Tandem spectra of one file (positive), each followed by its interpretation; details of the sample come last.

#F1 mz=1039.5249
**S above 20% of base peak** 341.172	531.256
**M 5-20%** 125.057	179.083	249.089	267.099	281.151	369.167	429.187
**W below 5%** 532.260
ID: The ion is C54H80NaO18+. Elutes at 3.1 min.
Peak formulas, by exact mass: 267.099 C15H16NaO3+ | 125.057 C5H10NaO2+

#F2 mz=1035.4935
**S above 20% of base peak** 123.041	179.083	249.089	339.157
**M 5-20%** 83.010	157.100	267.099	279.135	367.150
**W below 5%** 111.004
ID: Tentative composition C54H76NaO18+. Elutes at 2.9 min.
Candidates for C27H38O9 [2M+Na]+, with the chance of each: CC=C(C)C(=O)OC1C=C(C)C2C3OC(=O)C(C)(O)C3C(OC(=O)C(C)CC)CC(C)(OC(C)=O)C12: 30% | something else: 70%
Peak formulas, by exact mass: 279.135 C17H20NaO2+ | 157.100 C12H13+ | 123.041 C5H8NaO2+ | 111.004 C3H4NaO3+ | 83.010 C2H4NaO2+

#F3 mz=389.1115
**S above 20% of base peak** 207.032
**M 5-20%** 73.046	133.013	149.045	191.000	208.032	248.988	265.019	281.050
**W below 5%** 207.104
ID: Reads as siloxane background ion. Elutes at 3.5 min.

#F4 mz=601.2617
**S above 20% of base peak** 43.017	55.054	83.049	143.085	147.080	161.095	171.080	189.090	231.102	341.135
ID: Likely formula C30H42O11 ([M+Na]+, ion C30H42NaO11+). A better scan would help confirm this. Elutes at 3.4 min.
Peak formulas, by exact mass: 341.135 C18H22NaO5+ | 231.102 C14H15O3+ | 189.090 C12H13O2+ | 171.080 C12H11O+ | 161.095 C11H13O+ | 147.080 C10H11O+ | 143.085 C11H11+ | 83.049 C5H7O+ | 55.054 C4H7+ | 43.017 C2H3O+

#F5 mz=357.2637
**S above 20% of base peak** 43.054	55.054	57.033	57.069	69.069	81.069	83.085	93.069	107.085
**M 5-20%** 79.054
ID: Tentative composition C20H37O5+. Elutes at 2.9 min.
Peak formulas, by exact mass: 107.085 C8H11+ | 93.069 C7H9+ | 83.085 C6H11+ | 81.069 C6H9+ | 79.054 C6H7+ | 69.069 C5H9+ | 57.069 C4H9+ | 57.033 C3H5O+ | 55.054 C4H7+ | 43.054 C3H7+

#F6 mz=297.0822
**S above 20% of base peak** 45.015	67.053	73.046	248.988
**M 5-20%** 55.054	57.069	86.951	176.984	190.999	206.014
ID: Reads as siloxane background ion. A better scan would help confirm this. Elutes at 3.5 min.

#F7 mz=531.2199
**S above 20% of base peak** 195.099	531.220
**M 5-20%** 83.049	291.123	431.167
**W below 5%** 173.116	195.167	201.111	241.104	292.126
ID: Tentatively CC=C(C)C(=O)OC(c1cc(OC)c2c(c1)OCO2)C(C)OC(=O)C(C)(O)C(C)OC(=O)CC(C)C or a related isomer (C26H36O10, [M+Na]+). Elutes at 3.4 min.
Candidates for C26H36O10 [M+Na]+, with the chance of each: CC=C(C)C(=O)OC(c1cc(OC)c2c(c1)OCO2)C(C)OC(=O)C(C)(O)C(C)OC(=O)CC(C)C: 37% | CC=C(C)C(=O)OC(c1cc(OC)c2c(c1)OCO2)C(C)OC(=O)C(C)(O)C(C)OC(=O)C(C)CC: 26% | COc1cc(C(OC(=O)C=C(C)C)C(C)OC(=O)C(C)(O)C(C)OC(=O)CC(C)C)cc2c1OCO2: 7% | something else: 30%
Peak formulas, by exact mass: 531.220 precursor | 291.123 C16H19O5+ | 241.104 C10H18NaO5+ | 195.099 C9H16NaO3+ | 83.049 C5H7O+

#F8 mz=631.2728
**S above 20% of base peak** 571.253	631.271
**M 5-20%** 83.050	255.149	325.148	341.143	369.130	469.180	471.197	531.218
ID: Tentative composition C31H44NaO12+. Elutes at 3.3 min.
Peak formulas, by exact mass: 631.271 precursor | 469.180 C24H30NaO8+ | 341.143 C13H25O10+ | 325.148 C13H25O9+ | 83.050 C5H7O+

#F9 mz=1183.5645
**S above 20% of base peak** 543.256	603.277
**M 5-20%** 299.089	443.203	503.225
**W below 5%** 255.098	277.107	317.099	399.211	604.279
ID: The ion is C60H88NaO22+. Some main peaks are unassigned, so the spectrum may be mixed. Elutes at 3.5 min.

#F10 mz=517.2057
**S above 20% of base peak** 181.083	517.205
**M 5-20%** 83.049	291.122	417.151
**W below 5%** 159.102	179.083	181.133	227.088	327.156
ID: Likely formula C25H34O10 ([M+Na]+, ion C25H34NaO10+). Elutes at 3.1 min.
Candidates for C25H34O10 [M+Na]+, with the chance of each: CC=C(C)C(=O)OC(c1cc(OC)c2c(c1)OCO2)C(C)OC(=O)C(C)(O)C(C)OC(=O)CCC: 48% | CC=C(C)C(=O)OC(c1cc(OC)c2c(c1)OCO2)C(C)OC(=O)C(O)C(C)OC(=O)CC(C)C: 9% | COc1cc(C(OC(=O)C=C(C)C)C(C)OC(=O)C(O)C(C)OC(=O)CC(C)C)cc2c1OCO2: 3% | something else: 40%
Peak formulas, by exact mass: 517.205 precursor | 327.156 C18H24NaO4+ | 291.122 C16H19O5+ | 227.088 C9H16NaO5+ | 181.083 C8H14NaO3+ | 159.102 C8H15O3+ | 83.049 C5H7O+

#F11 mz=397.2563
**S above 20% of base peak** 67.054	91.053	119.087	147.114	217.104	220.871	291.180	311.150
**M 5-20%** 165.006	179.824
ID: Tentative composition C22H37O6+. A better scan would help confirm this. Elutes at 2.9 min.
Candidates for C22H36O6 [M+H]+, with the chance of each: Rollicosin, CC1C=C(CC(O)CCCCCCCCCCC(O)C2CCC(=O)O2)C(=O)O1: 10% | CCC(COC(C)=O)(COC(=O)C1CCCCC1)COC(=O)C1CCCCC1: 3% | something else: 87%
Peak formulas, by exact mass: 311.150 C16H23O6+ | 291.180 C14H27O6+ | 91.053 C7H7+ | 67.054 C5H7+

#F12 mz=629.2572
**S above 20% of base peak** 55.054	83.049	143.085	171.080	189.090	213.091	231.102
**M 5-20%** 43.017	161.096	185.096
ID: Tentative composition C31H42NaO12+. A better scan would help confirm this. Elutes at 3.1 min.
Peak formulas, by exact mass: 231.102 C14H15O3+ | 213.091 C14H13O2+ | 189.090 C12H13O2+ | 185.096 C13H13O+ | 171.080 C12H11O+ | 161.096 C11H13O+ | 143.085 C11H11+ | 83.049 C5H7O+ | 55.054 C4H7+ | 43.017 C2H3O+

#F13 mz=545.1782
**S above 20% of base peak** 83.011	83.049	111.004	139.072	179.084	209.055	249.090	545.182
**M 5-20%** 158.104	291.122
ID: The ion is C26H34KO10+. Another ion of the same compound would help confirm this. Elutes at 3.4 min.

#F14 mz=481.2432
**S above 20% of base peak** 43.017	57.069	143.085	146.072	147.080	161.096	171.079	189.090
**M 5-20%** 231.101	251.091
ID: Tentative composition C25H37O9+. May be an in-source fragment. Elutes at 3.4 min.
Peak formulas, by exact mass: 251.091 C13H15O5+ | 231.101 C14H15O3+ | 189.090 C12H13O2+ | 171.079 C12H11O+ | 161.096 C11H13O+ | 147.080 C10H11O+ | 146.072 C10H10O+• | 143.085 C11H11+ | 57.069 C4H9+ | 43.017 C2H3O+

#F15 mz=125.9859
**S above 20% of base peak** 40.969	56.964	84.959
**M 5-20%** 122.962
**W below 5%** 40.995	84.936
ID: Reads as inorganic or metal-containing ion. Elutes at 3.3 min.

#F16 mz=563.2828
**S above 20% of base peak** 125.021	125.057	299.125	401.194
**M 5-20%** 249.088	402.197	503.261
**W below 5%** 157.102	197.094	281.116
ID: Tentative composition C28H44NaO10+. Elutes at 3.2 min.
Peak formulas, by exact mass: 401.194 C21H30NaO6+ | 157.102 C12H13+ | 125.057 C5H10NaO2+ | 125.021 C4H6NaO3+

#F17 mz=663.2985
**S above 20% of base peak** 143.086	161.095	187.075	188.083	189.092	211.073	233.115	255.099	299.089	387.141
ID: Tentative composition C32H48NaO13+. A better scan would help confirm this. Elutes at 3.3 min.
Peak formulas, by exact mass: 255.099 C14H16NaO3+ | 233.115 C12H18NaO3+ | 211.073 C12H12NaO2+ | 188.083 C12H12O2+• | 187.075 C12H11O2+ | 161.095 C11H13O+ | 143.086 C11H11+

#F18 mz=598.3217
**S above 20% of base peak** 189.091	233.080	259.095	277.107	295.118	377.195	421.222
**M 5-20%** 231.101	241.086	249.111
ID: Tentatively CC=C(C)C(=O)OC1C(C)=C2C(C1OC(=O)CCCCCCC)C(C)(OC(C)=O)CC(O)C1(O)C2OC(=O)C1(C)O or a related isomer (C30H44O11, [M+NH4]+). Elutes at 3.5 min.
Candidates for C30H44O11 [M+NH4]+, with the chance of each: CC=C(C)C(=O)OC1C(C)=C2C(C1OC(=O)CCCCCCC)C(C)(OC(C)=O)CC(O)C1(O)C2OC(=O)C1(C)O: 38% | CC=C(C)C(=O)OC1C(C)=C2C(C1OC(=O)CCCCCCC)C(C)(OC(C)=O)CC1OC(=O)C(C)(O)C1(O)C2O: 16% | something else: 46%
Peak formulas, by exact mass: 421.222 C23H33O7+ | 377.195 C21H29O6+ | 295.118 C15H19O6+ | 277.107 C15H17O5+ | 259.095 C15H15O4+ | 249.111 C14H17O4+ | 241.086 C15H13O3+ | 233.080 C13H13O4+ | 231.101 C14H15O3+ | 189.091 C12H13O2+

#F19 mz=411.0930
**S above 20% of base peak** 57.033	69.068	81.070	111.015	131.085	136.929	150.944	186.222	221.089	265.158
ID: Reads as siloxane background ion. A better scan would help confirm this. Elutes at 3.5 min.

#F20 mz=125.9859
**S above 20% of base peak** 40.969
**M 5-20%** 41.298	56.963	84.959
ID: Reads as inorganic or metal-containing ion. Elutes at 3.2 min.

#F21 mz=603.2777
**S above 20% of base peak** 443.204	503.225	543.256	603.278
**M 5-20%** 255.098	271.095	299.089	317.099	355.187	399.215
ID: Tentatively CC=C(C)C(=O)OC1C(C)=C2C(C1OC(=O)CCCCCCC)C(C)(OC(C)=O)CC(O)C1(O)C2OC(=O)C1(C)O (C30H44O11, [M+Na]+). Likely class: Carboxylic acids and derivatives. Elutes at 3.5 min.
Candidates for C30H44O11 [M+Na]+, with the chance of each: CC=C(C)C(=O)OC1C(C)=C2C(C1OC(=O)CCCCCCC)C(C)(OC(C)=O)CC(O)C1(O)C2OC(=O)C1(C)O: 60% | CC=C(C)C(=O)OC1C(C)=C2C(C1OC(=O)CCCCCCC)C(C)(OC(C)=O)CC1OC(=O)C(C)(O)C1(O)C2O: 7% | something else: 33%
Peak formulas, by exact mass: 603.278 precursor | 255.098 C14H16NaO3+

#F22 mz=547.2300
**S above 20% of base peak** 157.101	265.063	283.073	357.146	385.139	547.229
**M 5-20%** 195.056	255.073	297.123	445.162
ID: Likely formula C27H40O9 ([M+K]+, ion C27H40KO9+). Another ion of the same compound would help confirm this. Elutes at 3.0 min.
Peak formulas, by exact mass: 547.229 precursor | 445.162 C22H30KO7+ | 385.139 C20H26KO5+ | 357.146 C19H26KO4+ | 297.123 C17H22KO2+ | 195.056 C12H12K+ | 157.101 C12H13+

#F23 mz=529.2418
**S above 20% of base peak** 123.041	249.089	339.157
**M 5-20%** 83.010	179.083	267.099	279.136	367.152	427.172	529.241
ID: Tentative composition C27H38NaO9+. Elutes at 2.9 min.
Candidates for C27H38O9 [M+Na]+, with the chance of each: CC=C(C)C(=O)OC1C=C(C)C2C3OC(=O)C(C)(O)C3C(OC(=O)C(C)CC)CC(C)(OC(C)=O)C12: 21% | something else: 79%
Peak formulas, by exact mass: 529.241 precursor | 367.152 C20H24NaO5+ | 123.041 C5H8NaO2+ | 83.010 C2H4NaO2+

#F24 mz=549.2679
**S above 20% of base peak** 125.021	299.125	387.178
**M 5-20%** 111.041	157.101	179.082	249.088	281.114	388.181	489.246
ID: Tentative composition C27H42NaO10+. Elutes at 3.0 min.
Peak formulas, by exact mass: 387.178 C20H28NaO6+ | 157.101 C12H13+ | 125.021 C4H6NaO3+ | 111.041 C4H8NaO2+

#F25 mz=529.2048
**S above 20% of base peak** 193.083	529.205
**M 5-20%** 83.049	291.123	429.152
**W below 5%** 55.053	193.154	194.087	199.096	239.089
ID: [M+Na]+ of C26H34O10, probably Neohelmanthicin A, CC=C(C)C(=O)OC(c1cc(OC)c2c(c1)OCO2)C(C)OC(=O)C(C)(O)C(C)OC(=O)C(C)=CC. Likely class: Benzodioxoles. Elutes at 3.2 min.
Candidates for C26H34O10 [M+Na]+, with the chance of each: Neohelmanthicin A, CC=C(C)C(=O)OC(c1cc(OC)c2c(c1)OCO2)C(C)OC(=O)C(C)(O)C(C)OC(=O)C(C)=CC: 73% | CC=C(C)C(=O)OC(c1cc(OC)c2c(c1)OCO2)C(C)OC(=O)C(C)(OC(=O)C(C)=CC)C(C)O: 3% | something else: 24%
Peak formulas, by exact mass: 529.205 precursor | 291.123 C16H19O5+ (piece *C(C)C(OC(=O)C(C)=CC)c1cc(OC)c2c(c1)OCO2) | 239.089 C10H16NaO5+ | 193.083 C9H14NaO3+ | 83.049 C5H7O+ (piece *C(=O)C(C)=CC)

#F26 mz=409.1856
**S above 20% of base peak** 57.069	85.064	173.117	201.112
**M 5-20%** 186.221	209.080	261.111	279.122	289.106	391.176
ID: Tentative composition C21H29O8+. Elutes at 3.4 min.
Peak formulas, by exact mass: 391.176 C21H27O7+ | 289.106 C16H17O5+ | 279.122 C15H19O5+ | 261.111 C15H17O4+ | 209.080 C11H13O4+ | 201.112 C10H17O4+ | 173.117 C9H17O3+ | 85.064 C5H9O+ | 57.069 C4H9+

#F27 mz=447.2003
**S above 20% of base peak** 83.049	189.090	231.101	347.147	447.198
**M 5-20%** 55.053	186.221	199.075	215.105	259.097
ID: Likely formula C24H30O8 ([M+H]+, ion C24H31O8+). Elutes at 3.2 min.
Peak formulas, by exact mass: 447.198 precursor | 347.147 C19H23O6+ | 259.097 C15H15O4+ | 231.101 C14H15O3+ | 215.105 C14H15O2+ | 199.075 C13H11O2+ | 189.090 C12H13O2+ | 83.049 C5H7O+ | 55.053 C4H7+

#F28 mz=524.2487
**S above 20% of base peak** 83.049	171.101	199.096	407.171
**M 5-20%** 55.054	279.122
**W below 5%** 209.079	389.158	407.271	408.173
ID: Tentatively Neohelmanthicin A, CC=C(C)C(=O)OC(c1cc(OC)c2c(c1)OCO2)C(C)OC(=O)C(C)(O)C(C)OC(=O)C(C)=CC (C26H34O10, [M+NH4]+). Elutes at 3.4 min.
Candidates for C26H34O10 [M+NH4]+, with the chance of each: Neohelmanthicin A, CC=C(C)C(=O)OC(c1cc(OC)c2c(c1)OCO2)C(C)OC(=O)C(C)(O)C(C)OC(=O)C(C)=CC: 53% | CC=C(C)C(=O)OC(c1cc(OC)c2c(c1)OCO2)C(C)OC(=O)C(C)(OC(=O)C(C)=CC)C(C)O: 4% | something else: 43%
Peak formulas, by exact mass: 407.171 C21H27O8+ | 279.122 C15H19O5+ | 199.096 C10H15O4+ | 171.101 C9H15O3+ | 83.049 C5H7O+ | 55.054 C4H7+

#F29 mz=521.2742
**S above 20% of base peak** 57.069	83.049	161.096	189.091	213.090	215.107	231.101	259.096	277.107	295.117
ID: Likely formula C28H40O9 ([M+H]+, ion C28H41O9+). Elutes at 3.4 min.
Peak formulas, by exact mass: 295.117 C15H19O6+ | 277.107 C15H17O5+ | 259.096 C15H15O4+ | 231.101 C14H15O3+ | 215.107 C14H15O2+ | 213.090 C14H13O2+ | 189.091 C12H13O2+ | 161.096 C11H13O+ | 83.049 C5H7O+ | 57.069 C4H9+

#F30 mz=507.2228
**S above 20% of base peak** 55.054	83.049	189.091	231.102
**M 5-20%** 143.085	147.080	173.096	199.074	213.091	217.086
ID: Tentative composition C26H35O10+. Elutes at 3.1 min.
Peak formulas, by exact mass: 231.102 C14H15O3+ | 217.086 C13H13O3+ | 213.091 C14H13O2+ | 199.074 C13H11O2+ | 189.091 C12H13O2+ | 173.096 C12H13O+ | 147.080 C10H11O+ | 143.085 C11H11+ | 83.049 C5H7O+ | 55.054 C4H7+

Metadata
Species: Thapsia garganica
Preparation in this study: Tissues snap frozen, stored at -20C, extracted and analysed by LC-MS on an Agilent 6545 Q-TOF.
Dataset: Thapsia Chemical Defense
Keywords: Thapsia, Chemical defense, Thapsigargin, Nortrilobolide
